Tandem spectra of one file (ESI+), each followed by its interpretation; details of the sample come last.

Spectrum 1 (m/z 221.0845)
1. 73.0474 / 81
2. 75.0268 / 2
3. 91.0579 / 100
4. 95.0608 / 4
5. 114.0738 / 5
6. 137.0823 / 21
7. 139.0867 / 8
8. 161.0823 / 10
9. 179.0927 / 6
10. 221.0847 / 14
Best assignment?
Likely metal adduct ion. Estimated probability 0.97. tR 14.9 min.

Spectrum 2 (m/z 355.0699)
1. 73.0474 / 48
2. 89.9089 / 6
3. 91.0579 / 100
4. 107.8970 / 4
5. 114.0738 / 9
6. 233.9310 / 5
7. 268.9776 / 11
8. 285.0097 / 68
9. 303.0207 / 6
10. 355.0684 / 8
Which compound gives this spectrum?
Likely siloxane background ion. Estimated probability 0.95. tR 14.9 min.

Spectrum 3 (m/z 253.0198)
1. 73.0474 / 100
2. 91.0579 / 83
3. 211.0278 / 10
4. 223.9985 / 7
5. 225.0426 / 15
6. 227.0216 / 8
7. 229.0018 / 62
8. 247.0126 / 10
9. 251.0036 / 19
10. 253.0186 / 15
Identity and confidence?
Reads as iron adduct ion (FeC7H17O4S+). Estimated probability 0.92. tR 15.0 min.

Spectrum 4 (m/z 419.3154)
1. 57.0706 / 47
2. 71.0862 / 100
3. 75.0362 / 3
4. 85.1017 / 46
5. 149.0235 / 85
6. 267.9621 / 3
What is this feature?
Likely formula C26H42O4 ([M+H]+, ion C26H43O4+). Estimated probability 0.98. tR 15.2 min.
Peak assignments: 57.0706 C4H9+; 71.0862 C5H11+; 85.1017 C6H13+; 149.0235 C8H5O3+
Structure candidates for C26H42O4 [M+H]+, most likely first: Diisononyl phthalate, CC(C)CCCCCCOC(=O)c1ccccc1C(=O)OCCCCCCC(C)C: 0.30; Bis(3,5,5-trimethylhexyl) phthalate, CC(CCOC(=O)c1ccccc1C(=O)OCCC(C)CC(C)(C)C)CC(C)(C)C: 0.05; bis(2,4-dimethylheptyl) benzene-1,2-dicarboxylate, CCCC(C)CC(C)COC(=O)c1ccccc1C(=O)OCC(C)CC(C)CCC: 0.03; something else: 0.62

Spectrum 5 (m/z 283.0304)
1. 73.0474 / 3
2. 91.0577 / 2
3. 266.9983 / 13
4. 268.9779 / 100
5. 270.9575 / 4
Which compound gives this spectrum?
Likely inorganic or metal-containing ion. Estimated probability 0.80. tR 15.2 min.

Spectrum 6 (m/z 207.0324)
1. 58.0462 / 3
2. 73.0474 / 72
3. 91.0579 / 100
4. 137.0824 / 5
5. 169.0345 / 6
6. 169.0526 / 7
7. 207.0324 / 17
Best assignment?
Likely metal adduct ion. Estimated probability 0.89. tR 15.3 min.

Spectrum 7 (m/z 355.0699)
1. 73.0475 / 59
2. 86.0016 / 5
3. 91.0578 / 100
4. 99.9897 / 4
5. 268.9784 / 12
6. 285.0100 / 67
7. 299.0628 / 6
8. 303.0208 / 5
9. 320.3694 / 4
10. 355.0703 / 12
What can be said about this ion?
Likely siloxane background ion. Estimated probability 0.95. tR 15.3 min.

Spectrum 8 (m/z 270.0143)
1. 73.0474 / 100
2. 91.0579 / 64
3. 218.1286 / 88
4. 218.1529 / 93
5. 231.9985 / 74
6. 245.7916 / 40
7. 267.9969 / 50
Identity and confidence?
Likely siloxane background ion. A better scan would help confirm this. Estimated probability 0.93. tR 15.3 min.

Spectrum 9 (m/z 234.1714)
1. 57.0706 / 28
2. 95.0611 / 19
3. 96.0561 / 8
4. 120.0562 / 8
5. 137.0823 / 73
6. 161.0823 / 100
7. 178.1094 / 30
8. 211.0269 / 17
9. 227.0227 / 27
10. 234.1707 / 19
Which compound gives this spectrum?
Likely formula C12H19N5 ([M+H]+, ion C12H20N5+). Estimated probability 0.75. tR 15.4 min.
Peak assignments: 57.0706 C4H9+ (loss of C8H11N5); 95.0611 C5H7N2+ (loss of C7H13N3); 96.0561 C4H6N3+ (loss of C8H14N2); 120.0562 C6H6N3+ (loss of C6H14N2); 137.0823 C6H9N4+ (loss of C6H11N); 161.0823 C8H9N4+ (loss of C4H11N); 178.1094 C8H12N5+ (loss of C4H8); 234.1707 precursor

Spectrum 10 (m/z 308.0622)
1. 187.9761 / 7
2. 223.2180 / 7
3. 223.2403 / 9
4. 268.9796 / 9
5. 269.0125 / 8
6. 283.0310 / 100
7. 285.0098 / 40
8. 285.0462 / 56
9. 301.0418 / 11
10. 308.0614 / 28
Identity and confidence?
Likely metal adduct ion. Estimated probability 0.62. tR 15.4 min.

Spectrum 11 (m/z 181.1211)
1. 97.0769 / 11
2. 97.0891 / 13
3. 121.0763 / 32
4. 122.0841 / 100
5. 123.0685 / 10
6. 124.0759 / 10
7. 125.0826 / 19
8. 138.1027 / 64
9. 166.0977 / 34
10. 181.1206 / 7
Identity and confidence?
Fragments with one fitting formula: 166.0977 C8H12N3O+, 138.1027 C7H12N3+, 125.0826 C5H9N4+, 124.0759 C7H10NO+, 121.0763 C7H9N2+. No formula scored well. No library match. tR 15.4 min.

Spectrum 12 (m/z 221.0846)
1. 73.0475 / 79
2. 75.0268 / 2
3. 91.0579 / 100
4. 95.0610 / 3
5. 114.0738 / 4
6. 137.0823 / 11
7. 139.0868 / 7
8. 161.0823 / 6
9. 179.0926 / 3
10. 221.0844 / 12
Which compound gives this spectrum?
Likely metal adduct ion. Estimated probability 0.97. tR 15.5 min.

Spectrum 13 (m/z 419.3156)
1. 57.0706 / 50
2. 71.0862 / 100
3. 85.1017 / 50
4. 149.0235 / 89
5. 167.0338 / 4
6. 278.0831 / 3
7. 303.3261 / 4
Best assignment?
Likely formula C26H42O4 ([M+H]+, ion C26H43O4+). Estimated probability 0.98. tR 15.6 min.
Peak assignments: 57.0706 C4H9+; 71.0862 C5H11+; 85.1017 C6H13+; 149.0235 C8H5O3+; 167.0338 C8H7O4+
Structure candidates for C26H42O4 [M+H]+, most likely first: Diisononyl phthalate, CC(C)CCCCCCOC(=O)c1ccccc1C(=O)OCCCCCCC(C)C: 0.30; Bis(3,5,5-trimethylhexyl) phthalate, CC(CCOC(=O)c1ccccc1C(=O)OCCC(C)CC(C)(C)C)CC(C)(C)C: 0.05; bis(2,4-dimethylheptyl) benzene-1,2-dicarboxylate, CCCC(C)CC(C)COC(=O)c1ccccc1C(=O)OCC(C)CC(C)CCC: 0.03; something else: 0.62

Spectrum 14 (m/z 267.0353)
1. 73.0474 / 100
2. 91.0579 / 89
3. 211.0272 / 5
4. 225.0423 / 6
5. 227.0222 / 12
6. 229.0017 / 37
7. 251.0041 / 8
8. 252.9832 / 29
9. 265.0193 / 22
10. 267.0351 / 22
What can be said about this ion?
Likely metal adduct ion. A better scan would help confirm this. Estimated probability 0.95. tR 15.7 min.

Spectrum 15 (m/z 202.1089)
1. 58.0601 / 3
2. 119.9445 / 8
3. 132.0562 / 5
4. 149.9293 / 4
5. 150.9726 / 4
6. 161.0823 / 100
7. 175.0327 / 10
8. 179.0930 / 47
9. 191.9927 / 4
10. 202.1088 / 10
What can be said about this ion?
Tentative composition C10H12N5+. Estimated probability 0.52. tR 15.7 min.
Peak assignments: 132.0562 C7H6N3+ (loss of C3H6N2); 161.0823 C8H9N4+ (loss of C2H3N); 202.1088 precursor

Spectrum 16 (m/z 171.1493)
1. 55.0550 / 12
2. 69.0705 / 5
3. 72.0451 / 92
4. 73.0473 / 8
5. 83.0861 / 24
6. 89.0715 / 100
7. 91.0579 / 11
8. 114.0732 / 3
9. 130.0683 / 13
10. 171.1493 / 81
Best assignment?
Likely formula C9H18N2O ([M+H]+, ion C9H19N2O+). Estimated probability 0.89. tR 15.7 min.
Peak assignments: 55.0550 C4H7+ (loss of C5H12N2O); 69.0705 C5H9+ (loss of C4H10N2O); 72.0451 C3H6NO+ (loss of C6H13N); 83.0861 C6H11+ (loss of C3H8N2O); 89.0715 C3H9N2O+ (loss of C6H10); 171.1493 precursor
Structure candidates for C9H18N2O [M+H]+, most likely first: 3-Cyclohexyl-1,1-dimethylurea, CN(C)C(=O)NC1CCCCC1: 0.15; something else: 0.85

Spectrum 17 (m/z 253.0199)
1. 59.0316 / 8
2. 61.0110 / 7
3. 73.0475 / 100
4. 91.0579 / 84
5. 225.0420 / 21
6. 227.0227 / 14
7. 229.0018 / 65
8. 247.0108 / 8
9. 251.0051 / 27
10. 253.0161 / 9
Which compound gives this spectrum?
Reads as iron adduct ion (FeC7H17O4S+). Estimated probability 0.92. tR 15.8 min.

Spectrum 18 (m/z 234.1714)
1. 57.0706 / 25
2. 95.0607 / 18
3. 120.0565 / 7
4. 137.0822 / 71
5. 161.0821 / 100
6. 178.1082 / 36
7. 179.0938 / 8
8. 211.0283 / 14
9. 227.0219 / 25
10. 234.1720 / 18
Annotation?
Likely formula C12H19N5 ([M+H]+, ion C12H20N5+). Estimated probability 0.75. tR 15.8 min.
Peak assignments: 57.0706 C4H9+ (loss of C8H11N5); 95.0607 C5H7N2+ (loss of C7H13N3); 120.0565 C6H6N3+ (loss of C6H14N2); 137.0822 C6H9N4+ (loss of C6H11N); 161.0821 C8H9N4+ (loss of C4H11N); 178.1082 C8H12N5+ (loss of C4H8); 234.1720 precursor

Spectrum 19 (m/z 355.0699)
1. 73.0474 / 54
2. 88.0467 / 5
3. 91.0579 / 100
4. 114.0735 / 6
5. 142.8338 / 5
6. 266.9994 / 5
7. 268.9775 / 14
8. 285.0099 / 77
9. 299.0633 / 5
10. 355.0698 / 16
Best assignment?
Likely siloxane background ion. Estimated probability 0.95. tR 15.8 min.

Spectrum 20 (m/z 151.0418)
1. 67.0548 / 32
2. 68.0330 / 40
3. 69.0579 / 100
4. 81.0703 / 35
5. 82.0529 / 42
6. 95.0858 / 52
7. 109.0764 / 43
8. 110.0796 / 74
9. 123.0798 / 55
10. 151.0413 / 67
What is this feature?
No formula scored well. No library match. tR 15.8 min.

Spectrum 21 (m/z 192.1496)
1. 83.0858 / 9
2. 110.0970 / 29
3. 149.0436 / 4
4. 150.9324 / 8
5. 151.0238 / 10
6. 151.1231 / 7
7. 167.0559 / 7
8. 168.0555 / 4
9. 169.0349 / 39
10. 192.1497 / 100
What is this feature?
Tentative composition C11H18N3+. tR 15.8 min.

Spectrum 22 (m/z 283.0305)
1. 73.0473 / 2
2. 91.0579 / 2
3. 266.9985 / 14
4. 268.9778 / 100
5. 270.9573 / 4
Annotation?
Likely inorganic or metal-containing ion. Estimated probability 0.80. tR 15.8 min.

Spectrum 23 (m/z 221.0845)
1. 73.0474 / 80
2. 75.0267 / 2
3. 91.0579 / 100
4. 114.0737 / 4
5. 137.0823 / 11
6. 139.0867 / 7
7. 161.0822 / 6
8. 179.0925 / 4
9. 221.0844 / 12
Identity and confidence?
Likely metal adduct ion. Estimated probability 0.97. tR 15.9 min.

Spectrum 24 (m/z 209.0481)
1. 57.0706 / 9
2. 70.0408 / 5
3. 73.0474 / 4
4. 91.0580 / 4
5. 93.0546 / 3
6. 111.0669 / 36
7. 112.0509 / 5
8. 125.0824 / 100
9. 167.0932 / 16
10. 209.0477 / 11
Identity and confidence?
Fragments with one fitting formula: 111.0669 C4H7N4+. No formula scored well. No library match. tR 15.9 min.

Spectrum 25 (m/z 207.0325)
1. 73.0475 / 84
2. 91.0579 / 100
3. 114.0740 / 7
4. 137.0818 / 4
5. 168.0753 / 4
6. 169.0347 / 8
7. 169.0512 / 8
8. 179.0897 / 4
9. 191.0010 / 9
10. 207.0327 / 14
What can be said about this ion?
Likely metal adduct ion. Estimated probability 0.89. tR 15.9 min.

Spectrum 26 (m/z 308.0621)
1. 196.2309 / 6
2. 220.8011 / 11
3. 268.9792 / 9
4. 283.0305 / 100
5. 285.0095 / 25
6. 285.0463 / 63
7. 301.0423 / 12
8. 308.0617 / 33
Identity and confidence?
Likely metal adduct ion. Estimated probability 0.62. tR 16.0 min.

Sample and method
Source given for the study: environmental samples
Instrument: Q Exactive HF
Preparation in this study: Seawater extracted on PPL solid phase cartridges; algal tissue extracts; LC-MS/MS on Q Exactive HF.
Sample metadata: material: algal tissue extract; setting: kelp forest site 1
Data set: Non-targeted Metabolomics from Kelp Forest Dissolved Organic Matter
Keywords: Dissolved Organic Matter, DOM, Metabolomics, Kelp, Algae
